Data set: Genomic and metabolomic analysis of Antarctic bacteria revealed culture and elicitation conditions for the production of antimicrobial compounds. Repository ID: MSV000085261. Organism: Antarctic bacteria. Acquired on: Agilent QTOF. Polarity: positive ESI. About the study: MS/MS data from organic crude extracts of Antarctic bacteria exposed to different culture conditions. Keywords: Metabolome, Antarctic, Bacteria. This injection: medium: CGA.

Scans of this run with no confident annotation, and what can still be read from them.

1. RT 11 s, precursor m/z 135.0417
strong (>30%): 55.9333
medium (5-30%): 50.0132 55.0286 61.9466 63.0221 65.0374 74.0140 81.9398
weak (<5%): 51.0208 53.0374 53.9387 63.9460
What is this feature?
Best ion formula, uncertain: C8H7O2+. Some main peaks are unassigned, so the spectrum may be mixed.

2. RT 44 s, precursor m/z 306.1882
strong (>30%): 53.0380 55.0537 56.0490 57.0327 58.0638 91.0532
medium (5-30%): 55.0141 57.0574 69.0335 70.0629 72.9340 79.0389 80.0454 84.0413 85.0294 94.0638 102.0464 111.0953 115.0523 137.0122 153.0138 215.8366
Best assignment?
By mass alone: 57.0327 C3H5O+, 56.0490 C3H6N+, 55.0537 C4H7+. Tentative formulas, best first: C14H28NO6+, score 0.24. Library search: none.

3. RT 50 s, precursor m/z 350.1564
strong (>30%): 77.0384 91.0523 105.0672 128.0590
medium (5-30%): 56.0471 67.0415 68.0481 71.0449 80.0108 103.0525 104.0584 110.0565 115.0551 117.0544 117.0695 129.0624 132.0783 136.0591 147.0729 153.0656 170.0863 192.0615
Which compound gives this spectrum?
By mass alone: 117.0544 C5H9O3+, 77.0384 C6H5+. No confident formula. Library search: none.

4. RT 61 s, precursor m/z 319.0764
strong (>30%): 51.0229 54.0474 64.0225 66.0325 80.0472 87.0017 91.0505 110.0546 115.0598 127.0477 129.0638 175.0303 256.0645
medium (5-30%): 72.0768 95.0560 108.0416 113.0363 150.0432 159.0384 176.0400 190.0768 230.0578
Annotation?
By mass alone: 51.0229 C4H3+. No confident formula. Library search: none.

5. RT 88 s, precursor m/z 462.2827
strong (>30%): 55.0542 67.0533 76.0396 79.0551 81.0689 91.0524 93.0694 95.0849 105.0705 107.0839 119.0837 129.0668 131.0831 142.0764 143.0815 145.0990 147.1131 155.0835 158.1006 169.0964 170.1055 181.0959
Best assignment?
Best ion formula, uncertain: C26H40NO6+.

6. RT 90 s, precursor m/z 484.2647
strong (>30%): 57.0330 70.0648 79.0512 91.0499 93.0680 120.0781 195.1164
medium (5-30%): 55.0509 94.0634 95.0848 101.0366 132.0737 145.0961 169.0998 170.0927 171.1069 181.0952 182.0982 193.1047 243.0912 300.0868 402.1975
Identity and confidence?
Ion C26H39NNaO6+, likely [M+Na]+ of C26H39NO6; structure open. Another ion of the same compound would help confirm this.

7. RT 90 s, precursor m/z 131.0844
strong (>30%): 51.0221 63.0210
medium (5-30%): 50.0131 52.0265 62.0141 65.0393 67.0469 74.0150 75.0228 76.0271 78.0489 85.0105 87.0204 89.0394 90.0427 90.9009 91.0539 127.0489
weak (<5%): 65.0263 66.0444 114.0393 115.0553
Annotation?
Losses from the precursor: C4H8 to 75.0228, C5H8 to 63.0210. Best ion formula, uncertain: C10H11+. This spectrum alone may not be enough to confirm it.

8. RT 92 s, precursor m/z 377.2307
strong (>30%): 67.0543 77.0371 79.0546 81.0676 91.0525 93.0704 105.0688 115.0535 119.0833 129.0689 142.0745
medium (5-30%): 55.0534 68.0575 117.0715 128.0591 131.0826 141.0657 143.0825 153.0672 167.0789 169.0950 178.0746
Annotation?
Ion C22H33O5+, likely [M+H]+ of C22H32O5; structure open. Some main peaks are unassigned, so the spectrum may be mixed.
